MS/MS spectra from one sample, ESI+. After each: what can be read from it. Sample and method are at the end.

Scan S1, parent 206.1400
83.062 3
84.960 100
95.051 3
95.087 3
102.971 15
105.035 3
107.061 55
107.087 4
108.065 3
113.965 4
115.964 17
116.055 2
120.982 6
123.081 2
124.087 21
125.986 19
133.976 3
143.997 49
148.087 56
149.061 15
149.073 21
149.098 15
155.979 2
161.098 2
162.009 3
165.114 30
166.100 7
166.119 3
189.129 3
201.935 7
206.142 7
Composition C10H16N5+; not identified further. This scan alone may not settle the call. Some main peaks are unassigned, so the spectrum may be mixed. Retention time: 8.0 min.

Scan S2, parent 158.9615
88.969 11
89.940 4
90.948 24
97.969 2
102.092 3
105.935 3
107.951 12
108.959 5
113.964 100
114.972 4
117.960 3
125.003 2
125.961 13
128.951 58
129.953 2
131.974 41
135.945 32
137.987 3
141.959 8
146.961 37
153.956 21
Reads as inorganic or metal-containing ion. (p = 0.80). Retention time: 8.1 min.

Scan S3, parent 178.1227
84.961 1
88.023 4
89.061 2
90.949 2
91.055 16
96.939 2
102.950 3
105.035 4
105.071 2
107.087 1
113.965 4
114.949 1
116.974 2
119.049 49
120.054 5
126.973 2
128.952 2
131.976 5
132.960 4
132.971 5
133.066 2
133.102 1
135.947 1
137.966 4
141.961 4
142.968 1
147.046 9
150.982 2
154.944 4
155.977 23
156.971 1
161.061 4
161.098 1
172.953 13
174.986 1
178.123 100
Ion formula probably C11H16NO+. (p = 0.87). Retention time: 8.0 min.
Assigned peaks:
178.123 C11H16NO+ precursor
119.049 C8H7O+ loss of C3H9N
91.055 C7H7+ loss of C4H9NO

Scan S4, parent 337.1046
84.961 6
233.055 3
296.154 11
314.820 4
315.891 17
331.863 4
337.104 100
Composition C18H18NaO5+; not identified further. This ion alone may not settle the call. Retention time: 8.0 min.

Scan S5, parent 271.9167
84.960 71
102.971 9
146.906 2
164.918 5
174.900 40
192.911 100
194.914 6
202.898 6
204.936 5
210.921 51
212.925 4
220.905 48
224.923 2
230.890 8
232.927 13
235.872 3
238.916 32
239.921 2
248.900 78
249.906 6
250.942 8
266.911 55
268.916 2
Reads as inorganic or metal-containing ion. (p = 0.80). Retention time: 8.1 min.

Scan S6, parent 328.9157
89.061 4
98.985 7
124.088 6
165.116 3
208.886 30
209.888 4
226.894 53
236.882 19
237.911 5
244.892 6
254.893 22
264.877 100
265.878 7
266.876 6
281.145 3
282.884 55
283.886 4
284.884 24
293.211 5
Reads as inorganic or metal-containing ion. (p = 0.80). Retention time: 8.1 min.

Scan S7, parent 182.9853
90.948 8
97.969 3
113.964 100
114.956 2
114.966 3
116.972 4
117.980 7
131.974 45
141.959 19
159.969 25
Reads as inorganic or metal-containing ion. (p = 0.80). Retention time: 8.0 min.

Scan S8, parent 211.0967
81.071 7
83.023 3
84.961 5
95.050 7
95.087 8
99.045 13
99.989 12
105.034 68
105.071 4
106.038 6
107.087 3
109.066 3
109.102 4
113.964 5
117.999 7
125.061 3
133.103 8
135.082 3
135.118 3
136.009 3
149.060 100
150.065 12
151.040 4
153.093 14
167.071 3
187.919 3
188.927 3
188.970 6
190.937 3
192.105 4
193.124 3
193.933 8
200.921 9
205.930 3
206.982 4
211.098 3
[M+H]+ of C11H14O4; best candidate, uncertain: 2-(2-Hydroxyethoxy)ethyl benzoate, O=C(OCCOCCO)c1ccccc1. Class: Benzene and substituted derivatives. (p = 0.66). Retention time: 8.1 min.
Assigned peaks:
211.098 C11H15O4+ precursor
149.060 C9H9O2+ loss of C2H6O2
105.034 C7H5O+
Possible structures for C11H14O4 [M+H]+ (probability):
2-(2-Hydroxyethoxy)ethyl benzoate, O=C(OCCOCCO)c1ccccc1 (0.66)
none of these (0.34)

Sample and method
Species: Homo sapiens
Acquired on: Q Exactive
Preparation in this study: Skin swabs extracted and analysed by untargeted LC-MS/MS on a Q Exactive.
Material: skin swab
Data set: MS Person Group 2
Repository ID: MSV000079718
